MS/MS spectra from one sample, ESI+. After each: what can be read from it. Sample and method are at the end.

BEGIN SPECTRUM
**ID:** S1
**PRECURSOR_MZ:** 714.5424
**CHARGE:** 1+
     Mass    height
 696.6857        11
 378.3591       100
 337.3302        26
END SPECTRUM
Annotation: Composition C40H77NO7P+; not identified further. A better scan would help confirm this. Much of the strong signal is not assigned to this ion. RT 3442 s.

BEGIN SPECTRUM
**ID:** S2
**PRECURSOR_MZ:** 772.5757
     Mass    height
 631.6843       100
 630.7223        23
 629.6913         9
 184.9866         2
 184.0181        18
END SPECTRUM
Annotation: Best ion formula, uncertain: C43H81NO8P+. What was isolated is the M+2 isotope of that ion. RT 3481 s.

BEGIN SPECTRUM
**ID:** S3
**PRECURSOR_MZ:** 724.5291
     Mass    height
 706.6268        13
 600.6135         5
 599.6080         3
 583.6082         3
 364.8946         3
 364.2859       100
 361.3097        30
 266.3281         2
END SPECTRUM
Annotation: Composition C41H75NO7P+; not identified further. A better scan would help confirm this. RT 3450 s.
Assigned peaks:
364.2859 C22H38NO3+
361.3097 C24H41O2+

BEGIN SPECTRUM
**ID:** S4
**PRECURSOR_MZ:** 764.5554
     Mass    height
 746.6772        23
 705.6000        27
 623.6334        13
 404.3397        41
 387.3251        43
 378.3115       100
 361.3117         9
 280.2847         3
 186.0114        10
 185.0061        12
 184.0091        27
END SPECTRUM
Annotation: Best ion formula, uncertain: C44H79NO7P+. A better scan would help confirm this. RT 3442 s.
Assigned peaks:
387.3251 C26H43O2+
378.3115 C20H45NO3P+

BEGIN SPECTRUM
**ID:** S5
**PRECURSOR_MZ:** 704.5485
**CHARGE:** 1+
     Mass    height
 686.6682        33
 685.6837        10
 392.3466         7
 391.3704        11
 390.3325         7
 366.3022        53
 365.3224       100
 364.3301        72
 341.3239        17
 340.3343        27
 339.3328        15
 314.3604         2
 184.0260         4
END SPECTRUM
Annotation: Best ion formula, uncertain: C39H77NO7P+. What was isolated is the M+2 isotope of that ion. RT 3478 s.

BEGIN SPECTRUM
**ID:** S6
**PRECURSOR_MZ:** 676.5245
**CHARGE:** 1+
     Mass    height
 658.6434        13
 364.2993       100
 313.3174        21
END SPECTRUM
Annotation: C37H75NO7P+; most likely C37H74NO7P as [M+H]+. No structure assigned. A better scan would help confirm this. RT 3465 s.
Assigned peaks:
364.2993 C26H38N+

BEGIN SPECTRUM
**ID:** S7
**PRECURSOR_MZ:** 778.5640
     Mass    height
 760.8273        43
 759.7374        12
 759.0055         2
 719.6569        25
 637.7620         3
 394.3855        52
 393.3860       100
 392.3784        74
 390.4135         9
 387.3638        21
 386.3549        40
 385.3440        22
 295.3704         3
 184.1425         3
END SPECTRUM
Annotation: Best ion formula, uncertain: C45H79NO7P+. What was isolated is the M+2 isotope of that ion. RT 3464 s.

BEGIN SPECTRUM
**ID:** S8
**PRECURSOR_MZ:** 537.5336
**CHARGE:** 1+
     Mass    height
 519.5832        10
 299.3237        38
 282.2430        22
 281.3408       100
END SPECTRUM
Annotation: Composition C34H69N2O2+; not identified further. A better scan would help confirm this. Much of the strong signal is not assigned to this ion. RT 3435 s.

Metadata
Organism or sample type: Papio anubis
Acquired on: LTQ Orbitrap Velos (Thermo Scientific)
Run details: material: fetal cardiac tissue
Title: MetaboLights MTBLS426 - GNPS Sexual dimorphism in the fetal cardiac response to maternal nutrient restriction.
Keywords: Papio anubis
